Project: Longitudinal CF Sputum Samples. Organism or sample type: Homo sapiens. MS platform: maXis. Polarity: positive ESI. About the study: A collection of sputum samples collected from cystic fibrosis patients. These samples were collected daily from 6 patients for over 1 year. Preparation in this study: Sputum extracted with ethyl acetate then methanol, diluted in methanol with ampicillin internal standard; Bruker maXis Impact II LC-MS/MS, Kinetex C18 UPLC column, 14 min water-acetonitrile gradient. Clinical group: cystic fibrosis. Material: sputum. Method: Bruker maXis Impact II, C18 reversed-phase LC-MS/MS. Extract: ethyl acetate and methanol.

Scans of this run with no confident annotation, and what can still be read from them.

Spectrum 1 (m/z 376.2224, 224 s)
83.0453 (200); 84.0760 (128); 86.0929 (117); 116.0674 (370); 116.1045 (280); 120.0802 (999) <C8H10N+>; 158.1165 (361) <C8H16NO2+>; 263.1370 (668) <C14H19N2O3+>; 264.1388 (147); 343.1733 (85)
Identity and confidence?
Ion C20H30N3O4+, likely [M+H]+ of C20H29N3O4; structure open.
Candidates for C20H29N3O4 [M+H]+, with the chance of each: Ile-Phe-Pro, CCC(C)C(N)C(=O)NC(Cc1ccccc1)C(=O)N1CCCC1C(=O)O, p=0.20 | Leu-Phe-Pro, CC(C)CC(N)C(=O)NC(Cc1ccccc1)C(=O)N1CCCC1C(=O)O, p=0.17 | Phe-Leu-Pro, CC(C)CC(NC(=O)C(N)Cc1ccccc1)C(=O)N1CCCC1C(=O)O, p=0.09 | Phe-Ile-Pro, CCC(C)C(NC(=O)C(N)Cc1ccccc1)C(=O)N1CCCC1C(=O)O, p=0.06 | other, p=0.48

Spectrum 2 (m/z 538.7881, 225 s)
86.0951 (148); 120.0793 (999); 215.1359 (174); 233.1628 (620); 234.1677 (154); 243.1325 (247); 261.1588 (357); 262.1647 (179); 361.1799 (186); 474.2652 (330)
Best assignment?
Fragments with one fitting formula: 120.0793 C8H10N+. Possible markers: 120.0793 (phenylalanine immonium). No confident formula. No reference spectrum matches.

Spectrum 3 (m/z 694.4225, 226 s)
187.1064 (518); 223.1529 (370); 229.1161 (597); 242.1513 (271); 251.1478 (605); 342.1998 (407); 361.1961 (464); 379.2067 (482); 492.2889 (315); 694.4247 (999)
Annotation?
No confident formula. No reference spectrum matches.

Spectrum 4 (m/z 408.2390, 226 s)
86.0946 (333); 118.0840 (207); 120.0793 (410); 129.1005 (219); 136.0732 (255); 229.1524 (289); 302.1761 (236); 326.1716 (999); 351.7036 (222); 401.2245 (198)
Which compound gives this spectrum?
Fragments with one fitting formula: 120.0793 C8H10N+. Possible markers: 120.0793 (phenylalanine immonium). No confident formula. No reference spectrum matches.

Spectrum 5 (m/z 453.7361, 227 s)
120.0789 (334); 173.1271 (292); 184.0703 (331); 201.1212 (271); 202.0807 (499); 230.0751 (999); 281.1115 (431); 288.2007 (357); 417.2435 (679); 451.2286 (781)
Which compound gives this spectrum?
Fragments with one fitting formula: 173.1271 C8H17N2O2+. No confident formula. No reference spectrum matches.

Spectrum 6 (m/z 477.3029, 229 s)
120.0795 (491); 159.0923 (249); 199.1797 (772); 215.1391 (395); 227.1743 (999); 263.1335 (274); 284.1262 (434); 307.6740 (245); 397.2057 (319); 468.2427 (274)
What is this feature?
Fragments with one fitting formula: 120.0795 C8H10N+. Possible markers: 120.0795 (phenylalanine immonium). No confident formula. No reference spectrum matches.

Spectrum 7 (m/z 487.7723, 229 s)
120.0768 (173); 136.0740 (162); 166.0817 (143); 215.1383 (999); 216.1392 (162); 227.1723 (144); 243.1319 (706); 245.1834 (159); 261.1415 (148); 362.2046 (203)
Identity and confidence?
No confident formula. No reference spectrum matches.

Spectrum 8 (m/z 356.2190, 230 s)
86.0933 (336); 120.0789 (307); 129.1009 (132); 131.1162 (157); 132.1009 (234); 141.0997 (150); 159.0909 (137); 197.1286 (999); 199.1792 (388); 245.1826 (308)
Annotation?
Fragments with one fitting formula: 132.1009 C6H14NO2+. No confident formula. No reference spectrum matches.

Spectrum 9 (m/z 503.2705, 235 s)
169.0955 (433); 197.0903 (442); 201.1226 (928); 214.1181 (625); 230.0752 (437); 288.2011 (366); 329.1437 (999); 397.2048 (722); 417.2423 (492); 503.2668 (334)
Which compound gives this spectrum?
No confident formula. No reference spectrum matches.

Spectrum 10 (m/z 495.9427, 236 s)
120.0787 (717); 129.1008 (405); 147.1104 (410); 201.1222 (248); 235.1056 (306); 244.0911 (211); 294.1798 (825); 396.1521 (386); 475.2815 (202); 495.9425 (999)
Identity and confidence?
No confident formula. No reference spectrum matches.

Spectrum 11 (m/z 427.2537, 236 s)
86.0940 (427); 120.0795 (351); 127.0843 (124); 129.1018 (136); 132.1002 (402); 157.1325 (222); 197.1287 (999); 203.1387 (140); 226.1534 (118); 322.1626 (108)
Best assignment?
Best ion formula, uncertain: C20H35N4O6+.

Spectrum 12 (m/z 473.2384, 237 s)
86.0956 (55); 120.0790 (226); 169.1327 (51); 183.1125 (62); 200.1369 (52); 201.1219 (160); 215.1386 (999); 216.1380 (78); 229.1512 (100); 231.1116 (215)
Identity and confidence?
Best ion formula, uncertain: C24H33N4O6+. This spectrum alone may not be enough to confirm it.

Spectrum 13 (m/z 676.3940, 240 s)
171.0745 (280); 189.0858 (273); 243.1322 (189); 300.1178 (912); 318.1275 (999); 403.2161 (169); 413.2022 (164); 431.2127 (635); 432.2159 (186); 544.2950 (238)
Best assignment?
Fragments with one fitting formula: 171.0745 C7H11N2O3+. No confident formula. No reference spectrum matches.

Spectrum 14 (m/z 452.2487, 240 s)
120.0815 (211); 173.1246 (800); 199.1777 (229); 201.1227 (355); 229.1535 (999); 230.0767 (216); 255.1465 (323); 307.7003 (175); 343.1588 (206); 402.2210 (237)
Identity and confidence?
Best ion formula, uncertain: C20H38NO10+. This spectrum alone may not be enough to confirm it. Much of the strong signal is not assigned to this ion.

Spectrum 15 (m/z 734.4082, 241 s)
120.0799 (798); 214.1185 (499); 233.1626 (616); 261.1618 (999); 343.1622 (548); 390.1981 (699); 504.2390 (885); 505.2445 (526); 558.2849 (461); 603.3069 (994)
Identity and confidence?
Fragments with one fitting formula: 120.0799 C8H10N+. Possible markers: 120.0799 (phenylalanine immonium). No confident formula. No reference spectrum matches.

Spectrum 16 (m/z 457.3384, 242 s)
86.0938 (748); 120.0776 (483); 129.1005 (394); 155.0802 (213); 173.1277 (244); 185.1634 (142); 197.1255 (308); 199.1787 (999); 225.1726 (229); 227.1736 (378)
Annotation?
Fragments with one fitting formula: 173.1277 C8H17N2O2+, 155.0802 C7H11N2O2+. No confident formula. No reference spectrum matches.

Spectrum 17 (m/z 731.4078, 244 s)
215.1376 (864) <C10H19N2O3+>; 242.1488 (543) <C11H20N3O3+>; 276.1339 (337); 362.2071 (485) <C20H24N7+>; 370.2044 (751); 415.2545 (291); 472.2528 (309) <C24H34N5O5+>; 489.2782 (497); 517.2748 (999); 731.4048 (347) <precursor>
Identity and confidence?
Ion C35H55N8O9+, likely [M+H]+ of C35H54N8O9; structure open.

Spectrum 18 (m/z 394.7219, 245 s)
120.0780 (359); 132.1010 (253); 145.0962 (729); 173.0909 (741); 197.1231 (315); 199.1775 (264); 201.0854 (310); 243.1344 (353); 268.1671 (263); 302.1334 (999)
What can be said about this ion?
Fragments with one fitting formula: 173.0909 C7H13N2O3+, 145.0962 C6H13N2O2+, 132.1010 C6H14NO2+. No confident formula. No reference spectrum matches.

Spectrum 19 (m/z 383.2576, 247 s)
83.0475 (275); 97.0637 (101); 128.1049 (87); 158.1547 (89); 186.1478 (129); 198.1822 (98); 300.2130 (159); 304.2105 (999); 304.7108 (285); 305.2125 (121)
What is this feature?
No confident formula. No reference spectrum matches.

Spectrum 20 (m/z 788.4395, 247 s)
243.1313 (446) <C11H19N2O4+>; 302.1338 (999) <C13H16N7O2+>; 303.1369 (280); 387.2263 (277); 412.1459 (275); 415.2190 (674) <C23H31N2O5+>; 416.2177 (321); 528.3054 (394); 657.3396 (293) <C29H49N6O11+>; 788.4305 (315) <precursor>
What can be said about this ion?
Ion C35H62N7O13+, likely [M+H]+ of C35H61N7O13; structure open.

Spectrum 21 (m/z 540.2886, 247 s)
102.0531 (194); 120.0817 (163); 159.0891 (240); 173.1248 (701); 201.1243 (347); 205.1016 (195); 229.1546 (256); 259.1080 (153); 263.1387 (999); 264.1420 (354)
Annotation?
No confident formula. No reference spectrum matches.

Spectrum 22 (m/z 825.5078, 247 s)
227.1762 (92); 284.1227 (149); 285.1288 (82) <C10H17N6O4+>; 397.2057 (248); 486.2558 (999) <C26H36N3O6+>; 487.2619 (312); 599.3448 (140) <C26H47N8O8+>; 600.3582 (76); 623.3746 (87); 825.5111 (206) <precursor>
Best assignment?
Best ion formula, uncertain: C39H69N8O11+.

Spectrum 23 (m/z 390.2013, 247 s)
86.1002 (165); 103.0519 (155); 110.0659 (123); 120.0790 (999) <C8H10N+>; 129.0961 (157); 130.0610 (119) <C4H8N3O2+>; 157.0659 (119); 166.0854 (131) <C9H12NO2+>; 170.0910 (116) <C7H12N3O2+>; 197.1327 (130)
Best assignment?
Best ion formula, uncertain: C20H28N3O5+.

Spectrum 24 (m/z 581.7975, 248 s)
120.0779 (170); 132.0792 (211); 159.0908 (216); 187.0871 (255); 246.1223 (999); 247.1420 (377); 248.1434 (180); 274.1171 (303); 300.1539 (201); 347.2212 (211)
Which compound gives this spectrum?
Fragments with one fitting formula: 159.0908 C10H11N2+, 132.0792 C9H10N+. Possible markers: 159.0908 (tryptophan immonium). No confident formula. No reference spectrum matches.

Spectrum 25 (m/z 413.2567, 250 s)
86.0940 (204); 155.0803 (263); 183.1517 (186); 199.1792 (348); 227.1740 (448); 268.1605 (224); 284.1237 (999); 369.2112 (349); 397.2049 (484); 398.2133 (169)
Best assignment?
Fragments with one fitting formula: 155.0803 C7H11N2O2+. No confident formula. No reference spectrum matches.

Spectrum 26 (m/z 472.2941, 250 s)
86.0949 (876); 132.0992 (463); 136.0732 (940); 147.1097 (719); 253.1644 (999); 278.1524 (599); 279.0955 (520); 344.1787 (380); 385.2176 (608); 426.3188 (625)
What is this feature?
No confident formula. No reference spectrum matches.

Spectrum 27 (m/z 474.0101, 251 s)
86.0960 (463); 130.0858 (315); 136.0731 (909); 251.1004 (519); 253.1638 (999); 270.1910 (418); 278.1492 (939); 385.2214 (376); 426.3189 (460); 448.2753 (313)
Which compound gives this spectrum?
Fragments with one fitting formula: 130.0858 C6H12NO2+, 86.0960 C5H12N+. Possible markers: 86.0960 (leucine or isoleucine immonium). No confident formula. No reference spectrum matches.

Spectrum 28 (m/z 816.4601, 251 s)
272.1776 (236); 300.1689 (231) <C17H22N3O2+>; 315.1647 (254); 428.2483 (304); 501.2425 (283); 586.3328 (180); 596.3146 (269); 614.3288 (485); 727.4069 (256) <C36H55N8O8+ (loss of C3H7NO2)>; 816.4568 (999) <precursor>
Best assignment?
Best ion formula, uncertain: C39H62N9O10+.

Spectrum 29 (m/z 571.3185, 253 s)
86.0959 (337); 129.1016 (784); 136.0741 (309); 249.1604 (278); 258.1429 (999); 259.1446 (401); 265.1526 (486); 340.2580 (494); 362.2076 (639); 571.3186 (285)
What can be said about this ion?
Fragments with one fitting formula: 129.1016 C6H13N2O+, 86.0959 C5H12N+. Possible markers: 86.0959 (leucine or isoleucine immonium). Candidate ion formulas, none certain: C32H47N2O5S+, score 0.32. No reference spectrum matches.

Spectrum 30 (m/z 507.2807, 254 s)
86.0943 (197); 120.0786 (150); 141.1038 (56); 157.1052 (42); 166.0858 (144) <C9H12NO2+>; 201.1211 (999) <C9H17N2O3+>; 202.1274 (120); 229.1177 (179); 279.1711 (45); 402.2374 (39)
Which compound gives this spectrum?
[M+H]+ of C25H38N4O7; a weak lead is CC(C)CC(NC(=O)C(NC(=O)C(N)CCC(=O)O)C(C)C)C(=O)NC(Cc1ccccc1)C(=O)O or something close to it. Likely class: Polypeptides.

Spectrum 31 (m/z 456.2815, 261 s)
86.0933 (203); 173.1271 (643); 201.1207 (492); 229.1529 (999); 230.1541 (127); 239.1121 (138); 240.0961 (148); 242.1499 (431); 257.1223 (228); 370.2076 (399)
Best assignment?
Fragments with one fitting formula: 173.1271 C8H17N2O2+. No confident formula. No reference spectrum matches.

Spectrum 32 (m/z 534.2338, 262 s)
120.0781 (214); 129.1033 (112); 130.0635 (177) <C9H8N+>; 159.0913 (999) <C10H11N2+>; 160.0905 (185); 187.0858 (141) <C11H11N2O+>; 229.1157 (110); 272.1750 (108) <C18H24O2+•>; 369.1571 (151) <C24H21N2O2+>; 492.2093 (94) <C27H30N3O6+ (loss of CH2N2)>
Identity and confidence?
Best ion formula, uncertain: C28H32N5O6+.

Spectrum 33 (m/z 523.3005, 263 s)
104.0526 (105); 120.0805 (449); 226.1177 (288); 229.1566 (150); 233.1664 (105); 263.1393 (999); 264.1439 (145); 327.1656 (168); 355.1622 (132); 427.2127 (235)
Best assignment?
Fragments with one fitting formula: 120.0805 C8H10N+. Possible markers: 120.0805 (phenylalanine immonium). No confident formula. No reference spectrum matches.

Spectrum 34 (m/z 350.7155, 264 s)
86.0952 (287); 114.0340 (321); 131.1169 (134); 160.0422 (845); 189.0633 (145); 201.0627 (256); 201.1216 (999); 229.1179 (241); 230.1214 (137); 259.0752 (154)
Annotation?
Fragments with one fitting formula: 131.1169 C6H15N2O+, 86.0952 C5H12N+. Possible markers: 86.0952 (leucine or isoleucine immonium). No confident formula. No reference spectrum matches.
